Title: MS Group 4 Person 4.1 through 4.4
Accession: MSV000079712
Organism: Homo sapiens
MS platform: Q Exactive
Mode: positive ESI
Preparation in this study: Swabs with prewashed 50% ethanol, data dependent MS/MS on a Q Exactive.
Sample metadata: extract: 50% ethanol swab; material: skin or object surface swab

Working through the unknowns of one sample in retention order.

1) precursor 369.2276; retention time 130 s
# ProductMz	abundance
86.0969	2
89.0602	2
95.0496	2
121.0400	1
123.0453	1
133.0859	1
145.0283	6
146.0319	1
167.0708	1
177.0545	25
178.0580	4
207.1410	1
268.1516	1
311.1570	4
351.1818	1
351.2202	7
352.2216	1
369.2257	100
Ion formula probably C20H33O6+. The call may need more than this one scan. Estimated probability 0.53.
Peak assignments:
369.2257 precursor
177.0545 C10H9O3+
145.0283 C9H5O2+
133.0859 C6H13O3+
95.0496 C6H7O+
89.0602 C4H9O2+

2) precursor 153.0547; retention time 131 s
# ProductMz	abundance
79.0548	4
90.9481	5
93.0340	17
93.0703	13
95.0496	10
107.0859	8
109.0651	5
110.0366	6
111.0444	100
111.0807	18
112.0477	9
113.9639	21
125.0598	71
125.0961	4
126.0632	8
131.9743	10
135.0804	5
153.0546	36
Tentatively Vanillin, COc1cc(C=O)ccc1O or a related isomer (C8H8O3, [M+H]+). Estimated probability 0.53.
Peak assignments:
153.0546 precursor
125.0598 C7H9O2+ (loss of CO)
111.0444 C6H7O2+ (loss of C2H2O)
109.0651 C7H9O+ (loss of CO2)
95.0496 C6H7O+ (loss of C2H2O2)
93.0340 C6H5O+ (loss of C2H4O2)
79.0548 C6H7+ (loss of C2H2O3)
Ranked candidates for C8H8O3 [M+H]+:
Vanillin, COc1cc(C=O)ccc1O: 0.19
Ortho-Vanillin, COc1cccc(C=O)c1O: 0.04
none of these: 0.77

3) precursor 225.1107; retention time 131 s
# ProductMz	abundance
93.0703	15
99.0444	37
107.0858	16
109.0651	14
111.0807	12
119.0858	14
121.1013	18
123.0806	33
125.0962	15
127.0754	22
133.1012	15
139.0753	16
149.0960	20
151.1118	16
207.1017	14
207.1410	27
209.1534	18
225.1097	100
Mass differences fit C2H2O3 to 151.1118. Fragments with one fitting formula: 133.1012 C10H13+, 127.0754 C7H11O2+, 125.0962 C8H13O+, 123.0806 C8H11O+, 121.1013 C9H13+, 119.0858 C9H11+, 111.0807 C7H11O+, 109.0651 C7H9O+, 107.0858 C8H11+, 99.0444 C5H7O2+, 93.0703 C7H9+. No formula scored well. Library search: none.

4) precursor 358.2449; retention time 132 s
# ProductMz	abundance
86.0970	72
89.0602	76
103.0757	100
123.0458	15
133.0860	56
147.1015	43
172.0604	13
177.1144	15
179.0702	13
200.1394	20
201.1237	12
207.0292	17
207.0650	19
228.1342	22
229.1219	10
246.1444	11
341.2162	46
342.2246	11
Ion formula probably C15H36NO8+. Estimated probability 0.81.
Peak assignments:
341.2162 C15H33O8+ (loss of NH3)
179.0702 C10H11O3+
177.1144 C11H15NO+•
172.0604 C7H10NO4+
147.1015 C7H15O3+
133.0860 C6H13O3+
103.0757 C5H11O2+
89.0602 C4H9O2+

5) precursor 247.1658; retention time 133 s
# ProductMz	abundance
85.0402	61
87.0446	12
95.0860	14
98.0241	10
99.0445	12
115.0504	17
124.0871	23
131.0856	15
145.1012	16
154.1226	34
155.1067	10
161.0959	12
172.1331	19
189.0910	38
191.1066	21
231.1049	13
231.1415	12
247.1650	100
Ion formula probably C11H23N2O4+. The call may need more than this one scan. Estimated probability 0.57.
Peak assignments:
247.1650 precursor
172.1331 C9H18NO2+ (loss of C2H5NO2)
155.1067 C9H15O2+ (loss of C2H8N2O2)
154.1226 C9H16NO+ (loss of C2H7NO3)
131.0856 C10H11+
115.0504 C4H7N2O2+
99.0445 C5H7O2+
98.0241 C4H4NO2+
95.0860 C7H11+
85.0402 C3H5N2O+

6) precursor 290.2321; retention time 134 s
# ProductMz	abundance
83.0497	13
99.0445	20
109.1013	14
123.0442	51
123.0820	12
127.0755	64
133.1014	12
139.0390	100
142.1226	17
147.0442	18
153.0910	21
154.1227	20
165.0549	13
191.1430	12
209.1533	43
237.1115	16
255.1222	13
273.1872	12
Ion formula probably C15H32NO4+. Another ion of the same compound would help confirm this. Estimated probability 0.59.
Peak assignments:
209.1533 C13H21O2+ (loss of C2H11NO2)
191.1430 C13H19O+ (loss of C2H13NO3)
154.1227 C9H16NO+
153.0910 C9H13O2+
142.1226 C8H16NO+
133.1014 C10H13+
127.0755 C7H11O2+
123.0442 C7H7O2+
109.1013 C8H13+
99.0445 C5H7O2+
83.0497 C5H7O+

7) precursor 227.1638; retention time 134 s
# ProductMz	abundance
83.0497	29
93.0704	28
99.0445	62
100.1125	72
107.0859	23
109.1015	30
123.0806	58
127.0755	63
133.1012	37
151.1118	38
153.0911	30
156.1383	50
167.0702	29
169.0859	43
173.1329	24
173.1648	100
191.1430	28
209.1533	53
Ion C13H23O3+, likely [M+H]+ of C13H22O3; structure open. Estimated probability 0.97.
Peak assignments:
209.1533 C13H21O2+ (loss of H2O)
191.1430 C13H19O+ (loss of 2 H2O)
173.1329 C13H17+ (loss of 3 H2O)
169.0859 C9H13O3+ (loss of C4H10)
153.0911 C9H13O2+ (loss of C4H10O)
151.1118 C10H15O+ (loss of C3H8O2)
133.1012 C10H13+ (loss of C3H10O3)
127.0755 C7H11O2+
123.0806 C8H11O+
109.1015 C8H13+
107.0859 C8H11+
99.0445 C5H7O2+
93.0704 C7H9+
83.0497 C5H7O+

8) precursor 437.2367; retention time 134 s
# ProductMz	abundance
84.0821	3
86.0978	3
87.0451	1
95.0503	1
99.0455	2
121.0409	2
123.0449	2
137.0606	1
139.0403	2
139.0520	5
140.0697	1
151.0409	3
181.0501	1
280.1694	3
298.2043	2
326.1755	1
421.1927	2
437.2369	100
Fragments with one fitting formula: 137.0606 C8H9O2+, 123.0449 C7H7O2+. No formula scored well. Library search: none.
